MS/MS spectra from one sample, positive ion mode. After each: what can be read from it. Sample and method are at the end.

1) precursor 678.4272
{"msms": [[114.091, 6, "C6H12NO+"], [220.154, 4, "C10H22NO4+"], [264.178, 9, "C12H26NO5+"], [308.208, 11, "C14H30NO6+"], [352.231, 14, "C16H34NO7+"], [396.256, 14, "C18H38NO8+"], [440.285, 11, "C20H42NO9+"], [678.427, 100, "C30H64NO15+ (precursor)"]]}
Assignment: Ion formula probably C30H64NO15+. This ion alone may not settle the call. Confidence 0.65. tR 3.8 min.

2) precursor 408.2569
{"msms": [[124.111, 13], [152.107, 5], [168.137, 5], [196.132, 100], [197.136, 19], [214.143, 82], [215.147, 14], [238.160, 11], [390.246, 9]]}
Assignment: Candidate ion formulas, none certain: C23H38NO3S+ (score 0.82, explains 100%). Top candidate: [M+H]+ of C23H37NO3S. Assuming C23H38NO3S+: fragment formulas: 390.246 C23H36NO2S+, 238.160 C14H24NS+, 214.143 C11H20NO3+, 196.132 C11H18NO2+, 168.137 C10H18NO+, 152.107 C9H14NO+, 124.111 C8H14N+. tR 4.3 min.

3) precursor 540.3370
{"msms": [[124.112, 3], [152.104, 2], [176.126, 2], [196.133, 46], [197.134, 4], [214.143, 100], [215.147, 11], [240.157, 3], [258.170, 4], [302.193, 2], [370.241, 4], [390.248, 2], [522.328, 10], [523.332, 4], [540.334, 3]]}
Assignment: Candidate ion formulas, none certain: C29H50NO6S+ (score 0.53, explains 96%). Top candidate: [M+H]+ of C29H49NO6S. Assuming C29H50NO6S+: fragment formulas: 522.328 C29H48NO5S+, 370.241 C20H36NO3S+, 214.143 C11H20NO3+, 196.133 C11H18NO2+. tR 4.6 min.

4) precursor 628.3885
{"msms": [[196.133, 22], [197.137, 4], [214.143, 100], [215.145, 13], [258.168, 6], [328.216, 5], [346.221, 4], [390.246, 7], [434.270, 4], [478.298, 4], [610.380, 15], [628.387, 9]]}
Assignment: Mass differences fit H2O to 610.380. Candidate ion formulas, none certain: C36H54NO8+ (score 0.54, explains 94%); C33H58NO8S+ (score 0.18, explains 100%). Top candidate: [M+H]+ of C36H53NO8. Assuming C36H54NO8+: fragments: 610.380 C36H52NO7+, 346.221 C17H32NO6+, 258.168 C13H24NO4+, 214.143 C11H20NO3+, 196.133 C11H18NO2+. tR 4.7 min.

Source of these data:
Species named by the depositors: Homo sapiens
Instrument: maXis
Preparation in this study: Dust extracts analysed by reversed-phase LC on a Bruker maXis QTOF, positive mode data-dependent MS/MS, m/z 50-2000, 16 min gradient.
Health: no asthma
Material: child mattress dust
Dataset: Mattress Dust
Repository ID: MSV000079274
